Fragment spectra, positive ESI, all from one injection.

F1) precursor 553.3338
327.2092 <0.205>
326.2067 <1.000> "C16H28N3O4+"
325.1862 <0.032>
230.1569 <0.094>
229.1543 <0.847> "C11H21N2O3+"
228.1342 <0.088> "C10H18N3O3+"
200.1390 <0.255> "C9H18N3O2+"
195.1126 <0.043> "C10H15N2O2+"
183.1132 <0.036>
126.0541 <0.035>
ID: Tentatively CCC(C)C(NC(=O)C(N)CC(N)=O)C(=O)N1CCCC1C(=O)N1CCCC1C(=O)NC(CC(C)C)C(=O)O or a related isomer (C26H44N6O7, [M+H]+). Likely class: Polypeptides. Estimated probability 0.52. tR 3.8 min.
Possible structures for C26H44N6O7 [M+H]+ (probability): CCC(C)C(NC(=O)C(N)CC(N)=O)C(=O)N1CCCC1C(=O)N1CCCC1C(=O)NC(CC(C)C)C(=O)O: 30%; CCC(C)C(NC(=O)C1CCCN1C(=O)C1CCCN1C(=O)C(NC(=O)C(N)CC(N)=O)C(C)CC)C(=O)O (in silico): 10%; other: 60%

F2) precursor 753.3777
636.2967 <0.224>
473.2424 <0.226>
472.2397 <0.974>
455.2143 <0.243>
440.2476 <0.221>
396.2234 <0.194>
355.1605 <0.650>
229.1544 <0.250> "C11H21N2O3+"
226.1184 <1.000> "C10H16N3O3+"
212.1027 <0.177> "C9H14N3O3+"
ID: Ion C33H53N8O12+, likely [M+H]+ of C33H52N8O12; structure open. Estimated probability 0.80. tR 3.9 min.

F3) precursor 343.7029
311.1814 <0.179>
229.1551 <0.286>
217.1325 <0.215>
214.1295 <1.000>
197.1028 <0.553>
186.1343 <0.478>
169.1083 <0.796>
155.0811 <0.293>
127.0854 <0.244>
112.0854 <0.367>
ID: No confident formula. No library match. tR 3.9 min.

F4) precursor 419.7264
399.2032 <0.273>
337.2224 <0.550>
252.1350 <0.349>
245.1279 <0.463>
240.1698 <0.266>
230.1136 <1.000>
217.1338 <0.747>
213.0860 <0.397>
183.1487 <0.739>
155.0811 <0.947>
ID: No confident formula. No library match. tR 4.1 min.

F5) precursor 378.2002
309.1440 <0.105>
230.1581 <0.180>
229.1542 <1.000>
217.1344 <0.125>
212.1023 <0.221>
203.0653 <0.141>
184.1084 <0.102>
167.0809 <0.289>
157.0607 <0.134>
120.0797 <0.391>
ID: Reads as magnesium adduct ion (MgC18H30N2O5+). Estimated probability 0.60. tR 3.8 min.

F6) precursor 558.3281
361.1941 <0.219>
360.1911 <1.000> "C19H26N3O4+"
264.1420 <0.126>
263.1386 <0.883> "C14H19N2O3+"
199.1434 <0.039>
195.1128 <0.045> "C10H15N2O2+"
171.1489 <0.058> "C9H19N2O+"
126.0538 <0.035>
ID: [M+H]+ of C29H43N5O6; probably CC(C)C(N)C(=O)NC(C(=O)N1CCCC1C(=O)N1CCCC1C(=O)NC(Cc1ccccc1)C(=O)O)C(C)C or a near isomer. Likely class: Polypeptides. Estimated probability 0.78. tR 4.1 min.
Possible structures for C29H43N5O6 [M+H]+ (probability): CC(C)C(N)C(=O)NC(C(=O)N1CCCC1C(=O)N1CCCC1C(=O)NC(Cc1ccccc1)C(=O)O)C(C)C: 78%; other: 22%

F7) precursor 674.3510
674.3492 <0.742> "precursor"
528.2851 <0.265>
527.2812 <1.000>
470.2383 <0.126>
430.2289 <0.428>
245.1285 <0.482> "C14H17N2O2+"
226.1188 <0.349>
218.1376 <0.111>
217.1330 <0.643> "C13H17N2O+"
120.0800 <0.203> "C8H10N+"
ID: [M+H]+ of C32H47N7O9; probably CC(C)C(NC(=O)C(CO)NC(=O)C(CCC(N)=O)NC(=O)C1CCCN1C(=O)C1CCCN1C(=O)C(N)Cc1ccccc1)C(=O)O or a near isomer. Likely class: Polypeptides. Estimated probability 0.74. tR 3.9 min.
Possible structures for C32H47N7O9 [M+H]+ (probability): CC(C)C(NC(=O)C(CO)NC(=O)C(CCC(N)=O)NC(=O)C1CCCN1C(=O)C1CCCN1C(=O)C(N)Cc1ccccc1)C(=O)O: 74%; other: 26%

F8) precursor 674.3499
674.3527 <0.689> "precursor"
528.2872 <0.236>
527.2834 <1.000>
470.2360 <0.121>
430.2292 <0.376>
245.1294 <0.498>
229.1547 <0.142> "C11H21N2O3+"
226.1204 <0.302> "C15H16NO+"
217.1339 <0.568> "C13H17N2O+"
120.0810 <0.199> "C8H10N+"
ID: Tentatively CC(C)C(NC(=O)C(CO)NC(=O)C(CCC(N)=O)NC(=O)C1CCCN1C(=O)C1CCCN1C(=O)C(N)Cc1ccccc1)C(=O)O or a related isomer (C32H47N7O9, [M+H]+). Likely class: Polypeptides. This scan alone may not settle the call. Estimated probability 0.70. tR 3.9 min.
Possible structures for C32H47N7O9 [M+H]+ (probability): CC(C)C(NC(=O)C(CO)NC(=O)C(CCC(N)=O)NC(=O)C1CCCN1C(=O)C1CCCN1C(=O)C(N)Cc1ccccc1)C(=O)O: 70%; other: 30%

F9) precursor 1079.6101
1079.6099 <1.000> "precursor"
866.4798 <0.124>
865.4775 <0.270>
854.4897 <0.098>
853.4858 <0.364>
852.4821 <0.846>
764.4290 <0.098>
638.3505 <0.221>
409.2441 <0.079>
308.1966 <0.120> "C16H26N3O3+"
ID: Tentatively CCC(C)C(NC(=O)C(N)CC(N)=O)C(=O)N1CCCC1C(=O)N1CCCC1C(=O)NC(CC(C)C)C(=O)NC(C(=O)NC(CCC(N)=O)C(=O)NC(C(=O)N1CCCC1C(=O)NC(C(=O)O)C(C)C)C(C)O)C(C)O or a related isomer (C49H82N12O15, [M+H]+). Likely class: Polypeptides. Estimated probability 0.51. tR 4.1 min.
Possible structures for C49H82N12O15 [M+H]+ (probability): CCC(C)C(NC(=O)C(N)CC(N)=O)C(=O)N1CCCC1C(=O)N1CCCC1C(=O)NC(CC(C)C)C(=O)NC(C(=O)NC(CCC(N)=O)C(=O)NC(C(=O)N1CCCC1C(=O)NC(C(=O)O)C(C)C)C(C)O)C(C)O: 34%; CC(C)CC(NC(=O)C1CCCN1C(=O)C1CCCN1C(=O)C(CC(C)C)NC(=O)C(N)CC(N)=O)C(=O)NC(C(=O)NC(CCC(N)=O)C(=O)NC(C(=O)N1CCCC1C(=O)NC(C(=O)O)C(C)C)C(C)O)C(C)O (in silico): 3%; other: 63%

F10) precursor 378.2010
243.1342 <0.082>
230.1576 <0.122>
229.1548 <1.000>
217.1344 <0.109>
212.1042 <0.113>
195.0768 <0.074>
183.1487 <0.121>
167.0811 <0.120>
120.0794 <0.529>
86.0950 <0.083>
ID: Reads as magnesium adduct ion (MgC18H30N2O5+). Estimated probability 0.60. tR 3.9 min.

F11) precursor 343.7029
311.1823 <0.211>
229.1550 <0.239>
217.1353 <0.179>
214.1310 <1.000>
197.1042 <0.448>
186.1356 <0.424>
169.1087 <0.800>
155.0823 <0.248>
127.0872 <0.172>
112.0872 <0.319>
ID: Small ions: 127.0872 C6H11N2O+. No confident formula. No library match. tR 3.9 min.

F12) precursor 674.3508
674.3504 <0.891> "precursor"
528.2834 <0.278>
527.2813 <1.000>
430.2290 <0.467>
245.1291 <0.506>
226.1184 <0.358> "C10H16N3O3+"
218.1365 <0.147>
217.1329 <0.676> "C13H17N2O+"
211.1440 <0.166> "C11H19N2O2+"
120.0798 <0.226> "C8H10N+"
ID: [M+H]+ of C32H47N7O9; probably CC(C)C(NC(=O)C(CO)NC(=O)C(CCC(N)=O)NC(=O)C1CCCN1C(=O)C1CCCN1C(=O)C(N)Cc1ccccc1)C(=O)O or a near isomer. Likely class: Polypeptides. Estimated probability 0.73. tR 3.8 min.
Possible structures for C32H47N7O9 [M+H]+ (probability): CC(C)C(NC(=O)C(CO)NC(=O)C(CCC(N)=O)NC(=O)C1CCCN1C(=O)C1CCCN1C(=O)C(N)Cc1ccccc1)C(=O)O: 73%; other: 27%

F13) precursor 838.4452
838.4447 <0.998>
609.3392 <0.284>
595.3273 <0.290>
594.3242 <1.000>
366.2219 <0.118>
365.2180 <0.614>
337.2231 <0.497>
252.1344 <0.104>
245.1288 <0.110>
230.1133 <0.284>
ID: Tentatively CCC(C)C(NC(=O)C1CCCN1C(=O)CNC(=O)C1CCCN1C(=O)C(Cc1ccccc1)NC(=O)C1CCCN1)C(=O)N1CCCC1C(=O)NC(CC(N)=O)C(=O)O or a related isomer (C41H59N9O10, [M+H]+). Likely class: Peptidomimetics. Estimated probability 0.52. tR 4.1 min.
Possible structures for C41H59N9O10 [M+H]+ (probability): CCC(C)C(NC(=O)C1CCCN1C(=O)CNC(=O)C1CCCN1C(=O)C(Cc1ccccc1)NC(=O)C1CCCN1)C(=O)N1CCCC1C(=O)NC(CC(N)=O)C(=O)O: 52%; CC(C)CC(NC(=O)C1CCCN1C(=O)CNC(=O)C1CCCN1C(=O)C(Cc1ccccc1)NC(=O)C1CCCN1)C(=O)N1CCCC1C(=O)NC(CC(N)=O)C(=O)O (in silico): 5%; other: 43%

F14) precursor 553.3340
327.2102 <0.191>
326.2068 <1.000> "C16H28N3O4+"
230.1576 <0.100>
229.1544 <0.808> "C11H21N2O3+"
228.1340 <0.080> "C10H18N3O3+"
200.1390 <0.264> "C9H18N3O2+"
195.1122 <0.038>
183.1125 <0.040> "C9H15N2O2+"
155.1171 <0.032>
126.0544 <0.032>
ID: Tentatively CCC(C)C(NC(=O)C(N)CC(N)=O)C(=O)N1CCCC1C(=O)N1CCCC1C(=O)NC(CC(C)C)C(=O)O or a related isomer (C26H44N6O7, [M+H]+). Likely class: Polypeptides. Estimated probability 0.52. tR 3.8 min.
Possible structures for C26H44N6O7 [M+H]+ (probability): CCC(C)C(NC(=O)C(N)CC(N)=O)C(=O)N1CCCC1C(=O)N1CCCC1C(=O)NC(CC(C)C)C(=O)O: 30%; CCC(C)C(NC(=O)C1CCCN1C(=O)C1CCCN1C(=O)C(NC(=O)C(N)CC(N)=O)C(C)CC)C(=O)O (in silico): 10%; other: 60%

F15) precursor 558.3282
361.1944 <0.211>
360.1911 <0.981> "C19H26N3O4+"
264.1420 <0.156>
263.1387 <1.000> "C14H19N2O3+"
199.1440 <0.044> "C10H19N2O2+"
195.1126 <0.049> "C10H15N2O2+"
171.1488 <0.068> "C9H19N2O+"
126.0541 <0.043> "C6H8NO2+"
ID: [M+H]+ of C29H43N5O6; probably CC(C)C(N)C(=O)NC(C(=O)N1CCCC1C(=O)N1CCCC1C(=O)NC(Cc1ccccc1)C(=O)O)C(C)C or a near isomer. Estimated probability 0.79. tR 4.1 min.
Possible structures for C29H43N5O6 [M+H]+ (probability): CC(C)C(N)C(=O)NC(C(=O)N1CCCC1C(=O)N1CCCC1C(=O)NC(Cc1ccccc1)C(=O)O)C(C)C: 79%; other: 21%

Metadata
Source: Staphylococcus aureus
Mass spectrometer: impact
Time: 3.0 h
Method: positive polarity, MS2
Medium: CA-MHB
Strain: LAC
Data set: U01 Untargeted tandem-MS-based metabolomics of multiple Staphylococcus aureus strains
